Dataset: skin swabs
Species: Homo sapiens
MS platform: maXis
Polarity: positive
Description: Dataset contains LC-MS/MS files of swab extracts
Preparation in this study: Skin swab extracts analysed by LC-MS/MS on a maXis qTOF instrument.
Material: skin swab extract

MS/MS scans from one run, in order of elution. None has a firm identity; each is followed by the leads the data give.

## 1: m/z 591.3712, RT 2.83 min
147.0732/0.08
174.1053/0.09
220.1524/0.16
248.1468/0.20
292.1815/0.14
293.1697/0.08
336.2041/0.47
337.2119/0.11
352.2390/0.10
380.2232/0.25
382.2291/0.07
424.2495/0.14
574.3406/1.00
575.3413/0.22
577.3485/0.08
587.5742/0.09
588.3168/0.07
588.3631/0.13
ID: Best ion formula, uncertain: C25H55N2O13+. This ion alone may not settle the call.
Assigned peaks: 577.3485 C24H53N2O13+ (loss of CH2) | 574.3406 C25H52NO13+ (loss of NH3) | 293.1697 C12H25N2O6+ | 248.1468 C11H22NO5+ | 220.1524 C10H22NO4+

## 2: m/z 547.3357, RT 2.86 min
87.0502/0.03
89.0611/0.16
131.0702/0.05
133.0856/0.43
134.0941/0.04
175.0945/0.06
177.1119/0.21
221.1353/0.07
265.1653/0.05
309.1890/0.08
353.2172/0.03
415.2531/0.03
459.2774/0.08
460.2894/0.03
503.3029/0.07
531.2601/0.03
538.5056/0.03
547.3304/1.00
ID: [M+H]+ of C24H50O13; best candidate, uncertain: dodecaethylene glycol, OCCOCCOCCOCCOCCOCCOCCOCCOCCOCCOCCOCCO. Likely class: Organooxygen compounds.
Assigned peaks: 547.3304 C24H51O13+ (precursor) | 503.3029 C22H47O12+ (loss of C2H4O) | 459.2774 C20H43O11+ (loss of C4H8O2) | 415.2531 C18H39O10+ | 353.2172 C16H33O8+ | 309.1890 C14H29O7+ | 265.1653 C12H25O6+ | 177.1119 C8H17O4+ | 175.0945 C8H15O4+ | 133.0856 C6H13O3+ | 131.0702 C6H11O3+ | 89.0611 C4H9O2+
Candidates for C24H50O13 [M+H]+, with the chance of each: dodecaethylene glycol, OCCOCCOCCOCCOCCOCCOCCOCCOCCOCCOCCOCCO 0.68 | other 0.32

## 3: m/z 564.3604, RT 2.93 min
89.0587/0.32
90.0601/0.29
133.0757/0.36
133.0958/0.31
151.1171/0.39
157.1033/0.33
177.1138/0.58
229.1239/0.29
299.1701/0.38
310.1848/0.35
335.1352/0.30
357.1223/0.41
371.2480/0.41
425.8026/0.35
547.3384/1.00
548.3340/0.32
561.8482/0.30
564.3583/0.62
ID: Composition C24H54NO13+; not identified further. This scan alone may not settle the call.

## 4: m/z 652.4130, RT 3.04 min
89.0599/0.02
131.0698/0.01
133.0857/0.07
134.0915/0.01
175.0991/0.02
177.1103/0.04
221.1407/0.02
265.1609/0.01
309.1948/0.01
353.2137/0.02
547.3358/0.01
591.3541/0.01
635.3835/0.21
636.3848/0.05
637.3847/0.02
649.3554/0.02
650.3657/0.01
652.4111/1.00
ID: Likely HO-PEG14-OH, OCCOCCOCCOCCOCCOCCOCCOCCOCCOCCOCCOCCOCCOCCO (C28H58O15, [M+NH4]+). Likely class: Organooxygen compounds.
Assigned peaks: 652.4111 C28H62NO15+ (precursor) | 635.3835 C28H59O15+ (loss of NH3) | 591.3541 C26H55O14+ (loss of C2H7NO) | 547.3358 C24H51O13+ | 265.1609 C19H21O+ | 177.1103 C8H17O4+ | 133.0857 C6H13O3+ | 131.0698 C6H11O3+ | 89.0599 C4H9O2+
Candidates for C28H58O15 [M+NH4]+, with the chance of each: HO-PEG14-OH, OCCOCCOCCOCCOCCOCCOCCOCCOCCOCCOCCOCCOCCOCCO 0.80 | other 0.20

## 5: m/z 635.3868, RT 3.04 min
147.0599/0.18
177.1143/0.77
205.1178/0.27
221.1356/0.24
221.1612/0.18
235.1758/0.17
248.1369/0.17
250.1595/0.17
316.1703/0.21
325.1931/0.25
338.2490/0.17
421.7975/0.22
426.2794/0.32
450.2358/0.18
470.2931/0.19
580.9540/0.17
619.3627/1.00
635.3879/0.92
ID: Best ion formula, uncertain: C28H59O15+. This scan alone may not settle the call. Some main peaks are unassigned, so the spectrum may be mixed.

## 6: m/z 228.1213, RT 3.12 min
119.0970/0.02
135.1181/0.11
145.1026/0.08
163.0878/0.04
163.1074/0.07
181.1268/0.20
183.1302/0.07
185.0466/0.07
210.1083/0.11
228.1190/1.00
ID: Composition C9H19NNaO4+; not identified further. This ion alone may not settle the call.

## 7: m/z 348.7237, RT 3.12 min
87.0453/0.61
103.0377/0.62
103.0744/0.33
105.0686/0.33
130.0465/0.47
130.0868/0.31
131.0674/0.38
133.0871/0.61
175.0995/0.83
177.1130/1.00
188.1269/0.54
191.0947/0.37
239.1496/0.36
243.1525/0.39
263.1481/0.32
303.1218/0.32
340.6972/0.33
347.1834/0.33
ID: Low-mass fragments fit 103.0377 C4H7O3+, 87.0453 C4H7O2+.

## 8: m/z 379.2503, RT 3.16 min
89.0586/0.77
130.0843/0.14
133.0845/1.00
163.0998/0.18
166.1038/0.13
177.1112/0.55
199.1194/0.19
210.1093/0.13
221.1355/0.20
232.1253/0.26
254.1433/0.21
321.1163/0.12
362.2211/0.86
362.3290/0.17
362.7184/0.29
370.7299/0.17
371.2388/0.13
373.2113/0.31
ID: Losses from the precursor: NH3 to 362.2211. Low-mass fragments fit 89.0586 C4H9O2+. Commonly read as 89.0586 (polyethylene glycol unit), though other structures fit.

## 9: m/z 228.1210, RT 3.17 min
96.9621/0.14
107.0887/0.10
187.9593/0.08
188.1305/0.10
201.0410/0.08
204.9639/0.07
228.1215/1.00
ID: Composition C9H19NNaO4+; not identified further. This ion alone may not settle the call.

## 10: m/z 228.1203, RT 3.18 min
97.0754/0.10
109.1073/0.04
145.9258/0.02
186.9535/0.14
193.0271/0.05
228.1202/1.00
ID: Composition C9H19NNaO4+; not identified further. This ion alone may not settle the call.

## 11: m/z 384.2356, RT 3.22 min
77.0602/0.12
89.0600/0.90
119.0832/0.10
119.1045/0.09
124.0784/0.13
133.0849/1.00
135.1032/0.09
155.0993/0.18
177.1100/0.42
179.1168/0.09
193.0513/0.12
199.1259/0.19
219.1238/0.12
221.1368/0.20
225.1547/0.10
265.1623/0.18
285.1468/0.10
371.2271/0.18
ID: Ion C18H35NNaO6+, likely [M+Na]+ of C18H35NO6; structure open. Likely class: Carboxylic acids and derivatives. This ion alone may not settle the call.
Assigned peaks: 265.1623 C12H25O6+ | 221.1368 C10H21O5+ | 219.1238 C10H19O5+ | 177.1100 C8H17O4+ | 135.1032 C6H15O3+ | 133.0849 C6H13O3+ | 89.0600 C4H9O2+ | 77.0602 C3H9O2+

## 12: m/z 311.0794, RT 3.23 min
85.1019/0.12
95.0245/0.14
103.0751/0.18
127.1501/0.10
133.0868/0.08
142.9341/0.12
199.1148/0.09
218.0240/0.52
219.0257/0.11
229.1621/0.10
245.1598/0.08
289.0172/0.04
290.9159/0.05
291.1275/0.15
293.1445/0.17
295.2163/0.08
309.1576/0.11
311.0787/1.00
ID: Best ion formula, uncertain: C12H15N4O4S+. This scan alone may not settle the call.

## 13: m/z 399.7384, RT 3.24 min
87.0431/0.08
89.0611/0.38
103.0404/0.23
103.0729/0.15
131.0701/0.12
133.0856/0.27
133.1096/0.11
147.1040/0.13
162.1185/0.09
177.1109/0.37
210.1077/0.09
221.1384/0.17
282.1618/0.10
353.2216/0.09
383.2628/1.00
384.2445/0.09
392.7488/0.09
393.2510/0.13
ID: Low-mass fragments fit 89.0611 C4H9O2+, 87.0431 C4H7O2+. Commonly read as 89.0611 (polyethylene glycol unit), though other structures fit.

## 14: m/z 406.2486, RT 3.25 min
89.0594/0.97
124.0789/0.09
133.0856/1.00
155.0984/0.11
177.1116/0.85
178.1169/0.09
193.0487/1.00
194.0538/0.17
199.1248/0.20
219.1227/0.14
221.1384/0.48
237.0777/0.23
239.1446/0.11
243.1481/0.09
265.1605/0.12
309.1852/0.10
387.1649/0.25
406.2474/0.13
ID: Low-mass fragments fit 89.0594 C4H9O2+. Commonly read as 89.0594 (polyethylene glycol unit), though other structures fit.

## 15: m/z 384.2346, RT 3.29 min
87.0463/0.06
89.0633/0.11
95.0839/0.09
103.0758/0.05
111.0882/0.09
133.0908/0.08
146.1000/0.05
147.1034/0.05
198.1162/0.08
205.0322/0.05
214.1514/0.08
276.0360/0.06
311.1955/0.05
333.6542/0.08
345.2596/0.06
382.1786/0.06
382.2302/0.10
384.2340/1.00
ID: Composition C18H35NNaO6+; not identified further. This ion alone may not settle the call.
